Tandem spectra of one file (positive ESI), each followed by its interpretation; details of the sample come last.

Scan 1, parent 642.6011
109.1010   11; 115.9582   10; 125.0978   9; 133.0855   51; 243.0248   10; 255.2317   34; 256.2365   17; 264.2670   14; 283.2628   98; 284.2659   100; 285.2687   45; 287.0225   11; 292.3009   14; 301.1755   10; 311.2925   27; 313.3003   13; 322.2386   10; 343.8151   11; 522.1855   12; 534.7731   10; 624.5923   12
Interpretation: Composition C39H80NO5+; not identified further. It comes off at 1509 s.

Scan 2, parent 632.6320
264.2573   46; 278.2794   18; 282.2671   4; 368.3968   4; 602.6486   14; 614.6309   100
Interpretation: Tentative composition C42H82NO2+. This scan alone may not settle the call. It comes off at 1515 s.

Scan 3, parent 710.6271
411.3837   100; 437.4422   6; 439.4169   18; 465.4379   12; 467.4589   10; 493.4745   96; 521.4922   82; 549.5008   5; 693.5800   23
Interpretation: Likely formula C43H80O6 ([M+NH4]+, ion C43H84NO6+). Likely class: Glycerolipids. This scan alone may not settle the call. It comes off at 1518 s.
Peak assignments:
  521.4922 = C34H65O3+ (loss of C9H19NO3)
  411.3837 = C26H51O3+

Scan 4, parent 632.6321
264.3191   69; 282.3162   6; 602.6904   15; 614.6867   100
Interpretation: Tentative composition C42H82NO2+. This scan alone may not settle the call. Some main peaks are unassigned, so the spectrum may be mixed. It comes off at 1524 s.

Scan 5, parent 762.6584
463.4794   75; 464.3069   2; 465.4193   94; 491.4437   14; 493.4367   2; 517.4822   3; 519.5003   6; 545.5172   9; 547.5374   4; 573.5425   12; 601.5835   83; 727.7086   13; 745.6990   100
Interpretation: Tentative composition C47H88NO6+. This scan alone may not settle the call. It comes off at 1531 s.

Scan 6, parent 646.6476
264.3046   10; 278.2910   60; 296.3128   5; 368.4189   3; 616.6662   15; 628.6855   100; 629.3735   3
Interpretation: Tentative composition C43H84NO2+. Some main peaks are unassigned, so the spectrum may be mixed. It comes off at 1534 s.

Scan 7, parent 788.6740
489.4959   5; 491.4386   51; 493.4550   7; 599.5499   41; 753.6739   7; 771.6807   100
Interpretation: Tentative composition C49H90NO6+. This scan alone may not settle the call. It comes off at 1535 s.

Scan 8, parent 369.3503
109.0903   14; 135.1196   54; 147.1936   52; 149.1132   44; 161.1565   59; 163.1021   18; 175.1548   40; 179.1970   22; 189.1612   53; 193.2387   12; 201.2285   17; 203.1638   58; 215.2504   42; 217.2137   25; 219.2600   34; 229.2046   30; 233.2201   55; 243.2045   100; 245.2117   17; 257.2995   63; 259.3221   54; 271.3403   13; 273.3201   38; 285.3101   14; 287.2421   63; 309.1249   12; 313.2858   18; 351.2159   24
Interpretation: Tentative composition C27H45+. This scan alone may not settle the call. It comes off at 1535 s.

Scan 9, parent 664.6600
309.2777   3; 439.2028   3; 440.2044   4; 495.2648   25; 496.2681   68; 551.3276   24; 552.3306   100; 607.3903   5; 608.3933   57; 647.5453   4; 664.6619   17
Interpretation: Tentative composition C43H86NO3+. Some main peaks are unassigned, so the spectrum may be mixed. It comes off at 1539 s.

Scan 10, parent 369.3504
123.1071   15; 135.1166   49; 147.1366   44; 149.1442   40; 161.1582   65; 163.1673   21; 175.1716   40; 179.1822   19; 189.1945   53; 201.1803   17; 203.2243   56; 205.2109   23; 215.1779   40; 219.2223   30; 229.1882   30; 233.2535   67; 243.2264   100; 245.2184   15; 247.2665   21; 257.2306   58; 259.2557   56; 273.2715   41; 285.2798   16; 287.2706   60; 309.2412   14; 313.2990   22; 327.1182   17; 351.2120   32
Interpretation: Tentative composition C27H45+. This scan alone may not settle the call. Some main peaks are unassigned, so the spectrum may be mixed. It comes off at 1550 s.

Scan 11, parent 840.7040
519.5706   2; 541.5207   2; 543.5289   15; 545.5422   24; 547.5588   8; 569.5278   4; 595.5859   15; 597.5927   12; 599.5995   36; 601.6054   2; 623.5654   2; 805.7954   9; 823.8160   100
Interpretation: Tentative composition C53H94NO6+. This scan alone may not settle the call. Some main peaks are unassigned, so the spectrum may be mixed. It comes off at 1556 s.

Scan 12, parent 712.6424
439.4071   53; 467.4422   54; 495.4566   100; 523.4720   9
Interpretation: Composition C43H86NO6+; not identified further. This scan alone may not settle the call. Some main peaks are unassigned, so the spectrum may be mixed. It comes off at 1558 s.

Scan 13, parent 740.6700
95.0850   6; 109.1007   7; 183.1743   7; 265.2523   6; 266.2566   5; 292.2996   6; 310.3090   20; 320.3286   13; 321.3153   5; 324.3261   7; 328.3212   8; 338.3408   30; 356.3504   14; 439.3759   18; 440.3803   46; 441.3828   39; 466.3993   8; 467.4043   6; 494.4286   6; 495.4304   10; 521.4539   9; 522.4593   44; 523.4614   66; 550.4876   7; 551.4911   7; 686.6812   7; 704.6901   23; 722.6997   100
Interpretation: Low-mass fragments fit 109.1007 C8H13+, 95.0850 C7H11+. It comes off at 1562 s.

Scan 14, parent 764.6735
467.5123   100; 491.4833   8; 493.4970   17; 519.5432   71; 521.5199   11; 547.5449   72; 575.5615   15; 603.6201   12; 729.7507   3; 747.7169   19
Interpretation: Tentative composition C47H90NO6+. It comes off at 1564 s.

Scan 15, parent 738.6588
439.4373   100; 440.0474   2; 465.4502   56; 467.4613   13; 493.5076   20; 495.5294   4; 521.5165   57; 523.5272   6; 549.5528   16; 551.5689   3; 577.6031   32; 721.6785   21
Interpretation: Composition C45H88NO6+; not identified further. This scan alone may not settle the call. It comes off at 1567 s.

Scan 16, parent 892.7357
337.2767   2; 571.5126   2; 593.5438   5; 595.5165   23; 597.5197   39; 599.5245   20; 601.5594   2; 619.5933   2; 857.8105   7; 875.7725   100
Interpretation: Tentative composition C57H98NO6+. Some main peaks are unassigned, so the spectrum may be mixed. It comes off at 1570 s.

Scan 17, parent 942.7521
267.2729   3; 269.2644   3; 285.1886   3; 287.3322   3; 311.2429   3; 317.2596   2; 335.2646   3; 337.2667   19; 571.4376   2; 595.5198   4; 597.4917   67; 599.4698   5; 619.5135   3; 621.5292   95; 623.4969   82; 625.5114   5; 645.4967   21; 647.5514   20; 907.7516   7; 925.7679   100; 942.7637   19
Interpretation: Tentative composition C61H100NO6+. It comes off at 1571 s.

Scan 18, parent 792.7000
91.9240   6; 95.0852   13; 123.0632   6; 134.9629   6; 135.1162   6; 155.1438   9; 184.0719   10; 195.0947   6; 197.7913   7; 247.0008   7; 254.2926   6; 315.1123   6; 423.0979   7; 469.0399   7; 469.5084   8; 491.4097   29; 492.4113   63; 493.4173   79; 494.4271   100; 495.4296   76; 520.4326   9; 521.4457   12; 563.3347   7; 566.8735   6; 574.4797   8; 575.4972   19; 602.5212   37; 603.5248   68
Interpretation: Low-mass fragments fit 135.1162 C10H15+, 95.0852 C7H11+. It comes off at 1571 s.

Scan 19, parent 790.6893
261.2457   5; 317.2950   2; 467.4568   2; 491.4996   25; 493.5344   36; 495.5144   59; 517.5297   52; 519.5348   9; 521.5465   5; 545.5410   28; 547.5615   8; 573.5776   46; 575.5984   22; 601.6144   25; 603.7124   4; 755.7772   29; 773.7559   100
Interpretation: Composition C49H92NO6+; not identified further. This scan alone may not settle the call. It comes off at 1576 s.

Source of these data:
Mass spectrometer: LTQ Velos ETD
Study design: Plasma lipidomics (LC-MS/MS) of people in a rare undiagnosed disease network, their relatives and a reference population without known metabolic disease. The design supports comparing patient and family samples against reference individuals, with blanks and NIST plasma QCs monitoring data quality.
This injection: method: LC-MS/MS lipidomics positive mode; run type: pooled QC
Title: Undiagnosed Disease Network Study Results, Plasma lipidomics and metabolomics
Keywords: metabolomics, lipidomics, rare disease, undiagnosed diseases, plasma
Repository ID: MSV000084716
